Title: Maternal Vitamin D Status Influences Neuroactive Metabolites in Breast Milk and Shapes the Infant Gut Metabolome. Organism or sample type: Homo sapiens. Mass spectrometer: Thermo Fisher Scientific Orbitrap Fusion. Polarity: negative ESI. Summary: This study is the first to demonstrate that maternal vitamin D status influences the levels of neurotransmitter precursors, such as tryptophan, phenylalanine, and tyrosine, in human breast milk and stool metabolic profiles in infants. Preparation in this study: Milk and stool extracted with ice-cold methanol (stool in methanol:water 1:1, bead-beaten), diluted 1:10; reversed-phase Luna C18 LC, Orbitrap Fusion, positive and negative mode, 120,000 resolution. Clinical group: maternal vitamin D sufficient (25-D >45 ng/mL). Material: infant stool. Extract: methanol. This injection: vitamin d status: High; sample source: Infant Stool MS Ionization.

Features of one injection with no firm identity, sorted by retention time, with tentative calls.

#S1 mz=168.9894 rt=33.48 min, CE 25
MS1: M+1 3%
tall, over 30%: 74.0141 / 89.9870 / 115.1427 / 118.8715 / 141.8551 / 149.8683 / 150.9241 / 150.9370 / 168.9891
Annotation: Likely inorganic or metal-containing ion. Estimated probability 0.65.

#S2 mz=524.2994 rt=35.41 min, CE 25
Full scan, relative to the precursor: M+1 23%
short, up to 10%: 202.0435 / 202.1074 / 437.2683 / 524.3015 [C24H47NO9P- precursor] | medium, 10 to 30%: 152.9957 [C3H6O5P-] / 202.1012 | tall, over 30%: 202.0788
Annotation: Probably LPS 18:0, C24H48NO9P, as [M-H]-. Estimated probability 0.82.

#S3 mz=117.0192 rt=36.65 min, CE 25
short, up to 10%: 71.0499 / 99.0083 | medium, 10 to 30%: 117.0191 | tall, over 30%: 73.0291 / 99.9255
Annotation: C4H5O4-; most likely C4H6O4 as [M-H]-. No structure assigned. The spectrum may be mixed.

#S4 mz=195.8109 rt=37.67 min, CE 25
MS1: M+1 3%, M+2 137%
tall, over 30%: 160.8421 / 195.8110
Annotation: Likely inorganic or metal-containing ion. Estimated probability 0.65.
